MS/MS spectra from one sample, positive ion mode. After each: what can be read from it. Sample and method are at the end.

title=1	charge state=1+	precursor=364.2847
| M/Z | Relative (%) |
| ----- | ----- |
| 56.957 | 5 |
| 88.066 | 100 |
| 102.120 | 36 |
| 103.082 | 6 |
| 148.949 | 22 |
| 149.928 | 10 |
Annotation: Best ion formula, uncertain: C22H38NO3+. Some main peaks are unassigned, so the spectrum may be mixed. Elutes at 48.1 min.

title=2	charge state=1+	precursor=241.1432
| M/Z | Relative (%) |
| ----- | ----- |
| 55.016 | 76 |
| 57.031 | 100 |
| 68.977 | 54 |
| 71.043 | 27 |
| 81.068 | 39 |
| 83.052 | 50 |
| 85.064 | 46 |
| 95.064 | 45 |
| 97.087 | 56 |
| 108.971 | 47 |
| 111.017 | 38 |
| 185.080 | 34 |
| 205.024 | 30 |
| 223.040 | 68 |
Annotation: Neutral losses: C4H8 to 185.080. No formula scored well. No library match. Elutes at 48.1 min.

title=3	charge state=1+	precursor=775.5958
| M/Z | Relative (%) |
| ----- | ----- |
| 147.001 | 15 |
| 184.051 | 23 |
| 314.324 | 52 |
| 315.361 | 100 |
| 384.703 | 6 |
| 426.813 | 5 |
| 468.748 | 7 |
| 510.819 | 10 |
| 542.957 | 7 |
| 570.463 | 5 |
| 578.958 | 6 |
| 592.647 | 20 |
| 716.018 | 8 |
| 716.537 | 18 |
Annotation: Best ion formula, uncertain: C42H84N2O8P+. Some main peaks are unassigned, so the spectrum may be mixed. Elutes at 48.1 min.

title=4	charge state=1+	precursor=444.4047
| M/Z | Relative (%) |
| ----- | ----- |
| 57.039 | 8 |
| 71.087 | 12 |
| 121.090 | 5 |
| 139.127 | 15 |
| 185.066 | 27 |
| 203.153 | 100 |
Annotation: Composition C26H54NO4+; not identified further. A better scan would help confirm this. Elutes at 48.1 min.

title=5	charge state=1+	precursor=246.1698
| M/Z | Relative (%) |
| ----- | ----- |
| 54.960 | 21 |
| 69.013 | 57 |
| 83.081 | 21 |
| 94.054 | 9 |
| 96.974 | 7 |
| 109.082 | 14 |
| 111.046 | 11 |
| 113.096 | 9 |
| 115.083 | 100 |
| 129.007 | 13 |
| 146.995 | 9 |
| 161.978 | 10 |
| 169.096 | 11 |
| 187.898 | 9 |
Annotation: Best ion formula, uncertain: C12H24NO4+. Some main peaks are unassigned, so the spectrum may be mixed. Elutes at 48.1 min.

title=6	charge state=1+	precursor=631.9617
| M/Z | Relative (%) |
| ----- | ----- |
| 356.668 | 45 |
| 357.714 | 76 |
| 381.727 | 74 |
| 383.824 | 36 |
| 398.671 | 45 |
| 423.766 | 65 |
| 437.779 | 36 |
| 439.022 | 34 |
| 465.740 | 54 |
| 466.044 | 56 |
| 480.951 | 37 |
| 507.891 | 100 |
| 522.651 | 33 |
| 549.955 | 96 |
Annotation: Reads as inorganic or metal-containing ion. Elutes at 48.1 min.

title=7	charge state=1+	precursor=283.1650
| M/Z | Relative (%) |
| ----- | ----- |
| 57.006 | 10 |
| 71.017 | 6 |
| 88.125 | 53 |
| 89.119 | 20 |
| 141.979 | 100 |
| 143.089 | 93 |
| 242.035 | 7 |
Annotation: Best ion formula, uncertain: C14H23N2O4+. A better scan would help confirm this. Some main peaks are unassigned, so the spectrum may be mixed. Elutes at 48.1 min.

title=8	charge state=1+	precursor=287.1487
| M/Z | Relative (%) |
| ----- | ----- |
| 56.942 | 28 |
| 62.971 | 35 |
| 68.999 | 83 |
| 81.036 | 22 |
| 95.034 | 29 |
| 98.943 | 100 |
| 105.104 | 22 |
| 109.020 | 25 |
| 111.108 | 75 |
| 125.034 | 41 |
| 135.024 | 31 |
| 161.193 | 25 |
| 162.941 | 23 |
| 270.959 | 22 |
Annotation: No formula scored well. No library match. Elutes at 48.1 min.

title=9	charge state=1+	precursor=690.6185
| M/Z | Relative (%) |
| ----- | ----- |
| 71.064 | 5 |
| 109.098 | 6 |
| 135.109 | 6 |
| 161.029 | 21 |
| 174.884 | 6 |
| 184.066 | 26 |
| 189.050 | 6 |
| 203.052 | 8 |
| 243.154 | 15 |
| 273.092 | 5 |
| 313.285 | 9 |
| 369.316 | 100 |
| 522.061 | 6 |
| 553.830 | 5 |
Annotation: Best ion formula, uncertain: C47H80NO2+. A better scan would help confirm this. Elutes at 48.1 min.

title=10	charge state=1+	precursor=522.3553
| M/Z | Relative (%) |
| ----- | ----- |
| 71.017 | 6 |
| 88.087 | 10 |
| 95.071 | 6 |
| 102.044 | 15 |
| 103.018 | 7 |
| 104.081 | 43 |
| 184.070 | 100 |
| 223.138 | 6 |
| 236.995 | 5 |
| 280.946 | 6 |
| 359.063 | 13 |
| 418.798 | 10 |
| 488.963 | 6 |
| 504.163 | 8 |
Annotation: Best ion formula, uncertain: C26H53NO7P+. Elutes at 48.1 min.

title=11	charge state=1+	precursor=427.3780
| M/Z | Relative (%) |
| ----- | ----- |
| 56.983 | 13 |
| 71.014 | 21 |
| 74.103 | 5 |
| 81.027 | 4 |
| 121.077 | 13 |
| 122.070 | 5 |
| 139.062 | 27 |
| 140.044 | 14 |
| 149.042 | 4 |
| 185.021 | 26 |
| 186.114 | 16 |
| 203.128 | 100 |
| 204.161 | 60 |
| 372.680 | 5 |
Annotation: Best ion formula, uncertain: C26H51O4+. Some main peaks are unassigned, so the spectrum may be mixed. Elutes at 48.1 min.

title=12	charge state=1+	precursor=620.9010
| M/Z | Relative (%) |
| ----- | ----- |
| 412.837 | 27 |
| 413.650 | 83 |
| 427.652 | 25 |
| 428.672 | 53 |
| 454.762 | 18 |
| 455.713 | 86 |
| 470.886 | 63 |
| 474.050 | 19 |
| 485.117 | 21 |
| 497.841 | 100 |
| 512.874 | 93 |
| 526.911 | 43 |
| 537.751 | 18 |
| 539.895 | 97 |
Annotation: Reads as inorganic or metal-containing ion. Elutes at 48.1 min.

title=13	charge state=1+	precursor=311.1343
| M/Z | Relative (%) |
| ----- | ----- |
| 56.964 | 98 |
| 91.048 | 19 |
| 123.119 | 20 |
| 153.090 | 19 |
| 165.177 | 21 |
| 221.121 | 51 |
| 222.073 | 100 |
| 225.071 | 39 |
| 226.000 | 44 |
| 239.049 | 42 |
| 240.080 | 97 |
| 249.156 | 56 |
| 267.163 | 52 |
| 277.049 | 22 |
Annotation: Reads as siloxane background ion. A better scan would help confirm this. Elutes at 48.1 min.

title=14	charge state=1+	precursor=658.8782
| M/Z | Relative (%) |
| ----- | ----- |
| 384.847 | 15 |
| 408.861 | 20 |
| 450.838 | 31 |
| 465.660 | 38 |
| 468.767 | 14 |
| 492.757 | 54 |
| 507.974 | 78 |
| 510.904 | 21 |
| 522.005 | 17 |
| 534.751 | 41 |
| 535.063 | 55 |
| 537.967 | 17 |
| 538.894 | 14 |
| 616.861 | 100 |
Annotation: Reads as inorganic or metal-containing ion. Elutes at 48.1 min.

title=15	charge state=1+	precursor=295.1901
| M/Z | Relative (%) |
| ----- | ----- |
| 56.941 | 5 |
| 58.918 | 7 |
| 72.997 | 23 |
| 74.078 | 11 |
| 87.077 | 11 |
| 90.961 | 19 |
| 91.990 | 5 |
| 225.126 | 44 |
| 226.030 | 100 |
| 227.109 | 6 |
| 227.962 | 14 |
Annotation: Reads as siloxane background ion. A better scan would help confirm this. Elutes at 48.1 min.

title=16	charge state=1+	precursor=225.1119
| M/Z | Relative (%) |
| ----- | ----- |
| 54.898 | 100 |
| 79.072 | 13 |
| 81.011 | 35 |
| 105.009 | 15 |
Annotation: Composition C12H17O4+; not identified further. A better scan would help confirm this. Some main peaks are unassigned, so the spectrum may be mixed. Elutes at 48.1 min.

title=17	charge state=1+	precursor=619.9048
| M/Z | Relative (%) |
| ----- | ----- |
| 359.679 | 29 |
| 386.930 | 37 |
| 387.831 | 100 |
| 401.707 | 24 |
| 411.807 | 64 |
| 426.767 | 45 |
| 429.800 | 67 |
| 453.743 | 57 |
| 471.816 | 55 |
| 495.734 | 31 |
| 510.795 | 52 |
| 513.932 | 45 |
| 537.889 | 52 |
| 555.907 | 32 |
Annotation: Reads as inorganic or metal-containing ion. Elutes at 48.1 min.

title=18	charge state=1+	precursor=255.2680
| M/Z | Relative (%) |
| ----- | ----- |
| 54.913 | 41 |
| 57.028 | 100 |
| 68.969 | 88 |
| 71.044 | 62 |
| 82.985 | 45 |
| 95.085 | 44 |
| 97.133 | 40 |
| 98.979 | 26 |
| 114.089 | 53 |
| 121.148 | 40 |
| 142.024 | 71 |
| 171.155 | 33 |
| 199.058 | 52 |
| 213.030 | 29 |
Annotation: No formula scored well. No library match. Elutes at 48.2 min.

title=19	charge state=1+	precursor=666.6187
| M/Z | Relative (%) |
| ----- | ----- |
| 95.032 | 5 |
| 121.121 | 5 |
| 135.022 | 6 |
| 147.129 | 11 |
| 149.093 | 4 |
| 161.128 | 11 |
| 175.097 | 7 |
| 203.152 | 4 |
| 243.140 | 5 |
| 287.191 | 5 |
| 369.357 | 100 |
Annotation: Composition C45H80NO2+; not identified further. Elutes at 48.2 min.

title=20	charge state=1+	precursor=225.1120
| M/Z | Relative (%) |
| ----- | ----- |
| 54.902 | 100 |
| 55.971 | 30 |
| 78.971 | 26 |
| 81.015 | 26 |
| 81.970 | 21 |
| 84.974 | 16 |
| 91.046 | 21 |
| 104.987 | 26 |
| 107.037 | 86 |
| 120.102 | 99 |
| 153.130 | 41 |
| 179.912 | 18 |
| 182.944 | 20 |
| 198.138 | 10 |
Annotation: Composition C12H17O4+; not identified further. A better scan would help confirm this. Some main peaks are unassigned, so the spectrum may be mixed. Elutes at 48.2 min.

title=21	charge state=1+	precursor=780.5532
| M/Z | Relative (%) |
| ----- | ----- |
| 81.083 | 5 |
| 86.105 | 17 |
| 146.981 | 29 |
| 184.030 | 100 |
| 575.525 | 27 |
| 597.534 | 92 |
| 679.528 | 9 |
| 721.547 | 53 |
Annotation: Tentatively the lipid PC 36:5 (C44H79NO8P, [M]+). Elutes at 48.2 min.
Peak formulas, by exact mass: 597.534 C37H74O3P+; 679.528 C44H71O5+

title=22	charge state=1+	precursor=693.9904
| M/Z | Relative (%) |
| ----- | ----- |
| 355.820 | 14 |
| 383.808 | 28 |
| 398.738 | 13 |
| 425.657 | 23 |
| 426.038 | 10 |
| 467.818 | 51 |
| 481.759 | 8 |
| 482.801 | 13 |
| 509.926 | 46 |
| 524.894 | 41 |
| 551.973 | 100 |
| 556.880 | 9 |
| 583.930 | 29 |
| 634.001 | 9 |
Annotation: Reads as inorganic or metal-containing ion. Elutes at 48.2 min.

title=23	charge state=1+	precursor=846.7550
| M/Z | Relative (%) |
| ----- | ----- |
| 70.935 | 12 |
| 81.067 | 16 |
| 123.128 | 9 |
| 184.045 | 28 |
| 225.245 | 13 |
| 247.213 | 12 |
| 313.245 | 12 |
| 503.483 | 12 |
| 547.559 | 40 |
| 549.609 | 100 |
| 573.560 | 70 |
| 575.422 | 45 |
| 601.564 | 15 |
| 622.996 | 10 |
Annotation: Best ion formula, uncertain: C53H100NO6+. Elutes at 48.2 min.

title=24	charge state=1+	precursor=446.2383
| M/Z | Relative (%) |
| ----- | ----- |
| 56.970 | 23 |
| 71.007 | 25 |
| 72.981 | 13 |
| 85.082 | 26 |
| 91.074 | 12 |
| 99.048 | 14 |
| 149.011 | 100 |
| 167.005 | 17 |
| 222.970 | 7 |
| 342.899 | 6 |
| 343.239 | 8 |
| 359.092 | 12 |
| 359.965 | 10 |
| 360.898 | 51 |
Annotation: Best ion formula, uncertain: C21H36NO9+. Some main peaks are unassigned, so the spectrum may be mixed. Elutes at 48.2 min.

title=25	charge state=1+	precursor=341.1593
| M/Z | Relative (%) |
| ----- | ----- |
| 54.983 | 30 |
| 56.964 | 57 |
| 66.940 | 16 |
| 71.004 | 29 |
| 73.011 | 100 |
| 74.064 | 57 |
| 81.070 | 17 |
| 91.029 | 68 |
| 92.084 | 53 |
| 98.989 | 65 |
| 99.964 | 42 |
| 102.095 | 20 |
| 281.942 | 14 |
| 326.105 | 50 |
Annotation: No formula scored well. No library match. Elutes at 48.2 min.

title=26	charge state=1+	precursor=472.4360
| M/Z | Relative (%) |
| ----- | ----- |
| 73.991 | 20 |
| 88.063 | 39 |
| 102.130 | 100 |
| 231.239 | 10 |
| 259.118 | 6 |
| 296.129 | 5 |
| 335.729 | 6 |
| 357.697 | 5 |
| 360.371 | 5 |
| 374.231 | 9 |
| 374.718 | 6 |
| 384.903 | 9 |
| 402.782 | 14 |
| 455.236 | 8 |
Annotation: Best ion formula, uncertain: C28H58NO4+. A better scan would help confirm this. Some main peaks are unassigned, so the spectrum may be mixed. Elutes at 48.2 min.

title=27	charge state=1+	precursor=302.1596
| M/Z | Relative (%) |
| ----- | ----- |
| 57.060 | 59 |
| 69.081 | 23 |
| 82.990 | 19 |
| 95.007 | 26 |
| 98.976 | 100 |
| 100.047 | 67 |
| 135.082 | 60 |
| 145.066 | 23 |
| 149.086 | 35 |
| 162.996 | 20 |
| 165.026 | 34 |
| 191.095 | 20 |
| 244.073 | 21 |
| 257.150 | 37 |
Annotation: Best ion formula, uncertain: C14H24NO6+. A better scan would help confirm this. Some main peaks are unassigned, so the spectrum may be mixed. Elutes at 48.2 min.

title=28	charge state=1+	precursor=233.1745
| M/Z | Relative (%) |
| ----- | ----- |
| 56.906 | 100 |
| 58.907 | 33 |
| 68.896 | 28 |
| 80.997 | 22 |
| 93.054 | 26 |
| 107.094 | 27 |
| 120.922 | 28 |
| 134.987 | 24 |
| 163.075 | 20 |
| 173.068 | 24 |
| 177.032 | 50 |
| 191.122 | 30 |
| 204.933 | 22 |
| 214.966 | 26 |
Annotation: No formula scored well. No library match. Elutes at 48.2 min.

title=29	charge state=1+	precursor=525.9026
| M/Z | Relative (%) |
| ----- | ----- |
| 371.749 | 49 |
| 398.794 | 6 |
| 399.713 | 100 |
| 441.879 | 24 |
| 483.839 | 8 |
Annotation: Reads as inorganic or metal-containing ion. Elutes at 48.2 min.

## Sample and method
Organism or sample type: Homo sapiens
Mass spectrometer: Orbitrap Eclipse
Sample: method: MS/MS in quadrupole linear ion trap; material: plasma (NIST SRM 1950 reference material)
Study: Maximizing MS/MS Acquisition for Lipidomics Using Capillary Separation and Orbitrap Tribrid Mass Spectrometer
Tags: lipidomics, nanoLC, tribrid instrument
